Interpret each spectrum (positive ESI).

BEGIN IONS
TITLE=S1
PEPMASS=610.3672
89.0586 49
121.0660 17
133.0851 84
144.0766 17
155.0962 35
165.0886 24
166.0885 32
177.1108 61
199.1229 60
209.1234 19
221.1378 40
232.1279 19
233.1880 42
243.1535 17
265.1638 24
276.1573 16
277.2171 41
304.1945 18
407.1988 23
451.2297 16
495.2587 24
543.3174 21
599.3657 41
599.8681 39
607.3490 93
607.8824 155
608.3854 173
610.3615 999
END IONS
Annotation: By mass alone: 133.0851 C6H13O3+, 89.0586 C4H9O2+. RT 348 s.

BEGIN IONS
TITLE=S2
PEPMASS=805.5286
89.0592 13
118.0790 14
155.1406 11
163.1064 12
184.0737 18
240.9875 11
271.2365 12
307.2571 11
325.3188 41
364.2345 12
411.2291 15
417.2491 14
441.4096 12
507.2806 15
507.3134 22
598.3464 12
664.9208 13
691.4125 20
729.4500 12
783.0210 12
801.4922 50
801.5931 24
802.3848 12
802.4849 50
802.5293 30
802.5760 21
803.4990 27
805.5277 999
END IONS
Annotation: By mass alone: 163.1064 C6H15N2O3+, 89.0592 C4H9O2+. RT 357 s.

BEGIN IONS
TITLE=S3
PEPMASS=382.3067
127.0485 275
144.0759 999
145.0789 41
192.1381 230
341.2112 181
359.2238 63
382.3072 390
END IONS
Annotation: Tentative composition C21H40N3O3+. This scan alone may not settle the call. Estimated probability 0.79. RT 359 s.
Peak formulas, by exact mass: 144.0759 C5H10N3O2+ | 192.1381 C12H18NO+ | 382.3072 C21H40N3O3+ (precursor)

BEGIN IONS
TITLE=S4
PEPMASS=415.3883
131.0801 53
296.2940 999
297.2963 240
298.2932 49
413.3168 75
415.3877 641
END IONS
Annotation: Tentative composition C24H51N2O3+. This scan alone may not settle the call. Estimated probability 0.70. RT 338 s.
Peak formulas, by exact mass: 131.0801 C5H11N2O2+ | 296.2940 C19H38NO+ | 415.3877 C24H51N2O3+ (precursor)
Candidates for C24H51N2O3 [M]+, with the chance of each: CCCCCCCCCCCCCCCC(=O)NCCC[N+](C)(C)CC(O)CO 0.28 | none of these 0.72

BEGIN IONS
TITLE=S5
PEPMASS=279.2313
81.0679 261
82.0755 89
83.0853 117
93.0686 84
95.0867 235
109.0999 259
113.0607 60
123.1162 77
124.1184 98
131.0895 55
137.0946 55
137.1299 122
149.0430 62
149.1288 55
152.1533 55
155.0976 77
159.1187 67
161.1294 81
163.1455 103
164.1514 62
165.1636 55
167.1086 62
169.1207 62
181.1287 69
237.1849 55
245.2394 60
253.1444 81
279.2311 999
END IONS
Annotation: The ion is C18H31O2+. RT 343 s.

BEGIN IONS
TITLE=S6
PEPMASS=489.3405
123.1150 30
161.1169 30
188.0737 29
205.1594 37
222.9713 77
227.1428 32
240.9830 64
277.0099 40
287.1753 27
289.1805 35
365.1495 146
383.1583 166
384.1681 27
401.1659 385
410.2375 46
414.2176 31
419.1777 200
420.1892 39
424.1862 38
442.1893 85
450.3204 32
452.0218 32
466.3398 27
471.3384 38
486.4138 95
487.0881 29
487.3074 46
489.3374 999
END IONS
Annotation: Tentative composition C24H50NaO8+. Another ion of the same compound would help confirm this. RT 345 s.

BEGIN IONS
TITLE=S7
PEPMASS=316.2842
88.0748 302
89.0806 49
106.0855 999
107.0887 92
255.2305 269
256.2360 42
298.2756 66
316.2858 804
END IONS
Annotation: Candidate ion formulas, none certain: C18H38NO3+ 0.92. Top candidate: [M+H]+ of C18H37NO3. If C18H38NO3+: fragments: 255.2305 C16H31O2+, 106.0855 C4H12NO2+, 88.0748 C4H10NO+. RT 346 s.

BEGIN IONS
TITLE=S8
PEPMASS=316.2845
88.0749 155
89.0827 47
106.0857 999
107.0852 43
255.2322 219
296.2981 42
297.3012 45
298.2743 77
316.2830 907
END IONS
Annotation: Ion C18H38NO3+, likely [M+H]+ of C18H37NO3; structure open. This scan alone may not settle the call. Estimated probability 0.79. RT 347 s.
Peak formulas, by exact mass: 88.0749 C4H10NO+ | 106.0857 C4H12NO2+ | 107.0852 C8H11+ | 316.2830 C18H38NO3+ (precursor)
Candidates for C18H37NO3 [M+H]+, with the chance of each: N,N-bis(2-hydroxyethyl)tetradecanamide, CCCCCCCCCCCCCC(=O)N(CCO)CCO 0.19 | none of these 0.81

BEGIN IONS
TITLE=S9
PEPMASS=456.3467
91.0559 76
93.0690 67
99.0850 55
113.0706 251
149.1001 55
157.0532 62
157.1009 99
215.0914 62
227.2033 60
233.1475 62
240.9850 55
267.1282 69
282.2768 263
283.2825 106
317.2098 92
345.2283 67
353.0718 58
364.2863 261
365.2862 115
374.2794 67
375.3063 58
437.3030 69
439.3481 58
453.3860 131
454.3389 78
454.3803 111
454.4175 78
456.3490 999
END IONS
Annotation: By mass alone: 157.1009 C12H13+, 113.0706 C5H9N2O+, 93.0690 C7H9+. RT 347 s.

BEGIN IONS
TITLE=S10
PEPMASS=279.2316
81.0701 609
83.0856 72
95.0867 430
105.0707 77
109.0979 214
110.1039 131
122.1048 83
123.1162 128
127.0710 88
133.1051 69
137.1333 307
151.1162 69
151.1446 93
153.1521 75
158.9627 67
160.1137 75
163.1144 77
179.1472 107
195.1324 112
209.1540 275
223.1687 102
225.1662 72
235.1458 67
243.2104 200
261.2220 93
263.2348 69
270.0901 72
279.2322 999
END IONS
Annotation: Losses from the precursor: 2 H2O to 243.2104, C4H8 to 223.1687. By mass alone: 123.1162 C9H15+, 83.0856 C6H11+, 81.0701 C6H9+. RT 344 s.

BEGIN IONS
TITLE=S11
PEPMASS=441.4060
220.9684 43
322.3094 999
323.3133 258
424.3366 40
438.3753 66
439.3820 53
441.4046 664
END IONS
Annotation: Tentative composition C26H53N2O3+. This scan alone may not settle the call. Estimated probability 0.85. RT 345 s.
Peak formulas, by exact mass: 322.3094 C21H40NO+ | 441.4046 C26H53N2O3+ (precursor)

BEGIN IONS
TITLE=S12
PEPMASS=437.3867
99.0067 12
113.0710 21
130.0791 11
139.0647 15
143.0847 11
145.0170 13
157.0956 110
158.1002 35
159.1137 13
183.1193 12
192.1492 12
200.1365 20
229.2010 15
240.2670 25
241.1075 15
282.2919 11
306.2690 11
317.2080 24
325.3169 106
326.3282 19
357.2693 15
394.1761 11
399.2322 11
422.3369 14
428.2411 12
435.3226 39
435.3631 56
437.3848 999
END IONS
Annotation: By mass alone: 143.0847 C11H11+, 113.0710 C5H9N2O+, 99.0067 C4H3O3+. RT 339 s.

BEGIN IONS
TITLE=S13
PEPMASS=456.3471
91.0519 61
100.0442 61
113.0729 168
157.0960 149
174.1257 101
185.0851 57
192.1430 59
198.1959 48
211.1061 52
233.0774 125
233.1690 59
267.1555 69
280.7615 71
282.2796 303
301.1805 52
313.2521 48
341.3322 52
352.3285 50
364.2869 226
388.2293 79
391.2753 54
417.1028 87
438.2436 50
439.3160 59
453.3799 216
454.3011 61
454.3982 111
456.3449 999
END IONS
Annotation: Tentative composition C29H46NO3+. RT 347 s.

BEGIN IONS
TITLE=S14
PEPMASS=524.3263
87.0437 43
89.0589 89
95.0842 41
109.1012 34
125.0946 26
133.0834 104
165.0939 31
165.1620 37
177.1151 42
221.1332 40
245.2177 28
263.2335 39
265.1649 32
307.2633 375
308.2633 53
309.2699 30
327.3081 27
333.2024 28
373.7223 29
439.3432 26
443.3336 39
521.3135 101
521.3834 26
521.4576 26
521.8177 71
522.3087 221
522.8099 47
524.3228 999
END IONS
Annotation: By mass alone: 109.1012 C8H13+, 89.0589 C4H9O2+, 87.0437 C4H7O2+. RT 354 s.

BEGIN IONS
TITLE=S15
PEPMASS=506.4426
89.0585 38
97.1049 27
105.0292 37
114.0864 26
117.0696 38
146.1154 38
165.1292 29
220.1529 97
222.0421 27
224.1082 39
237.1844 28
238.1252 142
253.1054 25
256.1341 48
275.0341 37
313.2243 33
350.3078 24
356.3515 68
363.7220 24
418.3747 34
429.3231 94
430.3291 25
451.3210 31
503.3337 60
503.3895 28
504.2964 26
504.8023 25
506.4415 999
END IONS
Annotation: By mass alone: 117.0696 C9H9+, 89.0585 C4H9O2+. RT 338 s.

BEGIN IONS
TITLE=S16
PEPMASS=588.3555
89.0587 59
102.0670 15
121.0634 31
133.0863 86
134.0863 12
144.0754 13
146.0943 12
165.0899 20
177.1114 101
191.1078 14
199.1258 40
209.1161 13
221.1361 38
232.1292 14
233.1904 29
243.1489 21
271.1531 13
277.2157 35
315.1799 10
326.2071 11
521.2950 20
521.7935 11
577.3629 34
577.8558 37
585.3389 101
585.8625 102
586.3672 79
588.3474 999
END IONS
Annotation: By mass alone: 144.0754 C5H10N3O2+, 89.0587 C4H9O2+. RT 349 s.

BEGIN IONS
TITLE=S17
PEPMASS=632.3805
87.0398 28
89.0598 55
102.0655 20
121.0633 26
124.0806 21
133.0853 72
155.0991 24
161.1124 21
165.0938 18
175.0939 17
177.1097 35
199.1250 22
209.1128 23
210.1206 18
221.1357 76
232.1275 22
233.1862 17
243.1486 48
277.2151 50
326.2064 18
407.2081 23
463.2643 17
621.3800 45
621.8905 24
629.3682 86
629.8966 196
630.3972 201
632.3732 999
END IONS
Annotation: By mass alone: 133.0853 C6H13O3+, 102.0655 C3H8N3O+, 89.0598 C4H9O2+. RT 348 s.

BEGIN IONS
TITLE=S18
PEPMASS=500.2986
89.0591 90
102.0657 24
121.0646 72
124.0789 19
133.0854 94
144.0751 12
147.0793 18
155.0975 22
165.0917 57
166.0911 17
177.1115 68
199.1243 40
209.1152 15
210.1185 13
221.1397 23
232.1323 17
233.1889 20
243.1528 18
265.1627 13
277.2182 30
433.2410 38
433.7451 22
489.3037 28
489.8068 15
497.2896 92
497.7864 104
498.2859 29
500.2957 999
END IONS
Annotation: By mass alone: 133.0854 C6H13O3+, 121.0646 C8H9O+, 102.0657 C3H8N3O+, 89.0591 C4H9O2+. RT 350 s.

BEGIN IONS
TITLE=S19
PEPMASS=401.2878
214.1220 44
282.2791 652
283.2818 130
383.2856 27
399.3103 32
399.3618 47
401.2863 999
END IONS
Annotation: The ion is C20H42NaO6+. Another ion of the same compound would help confirm this. RT 344 s.
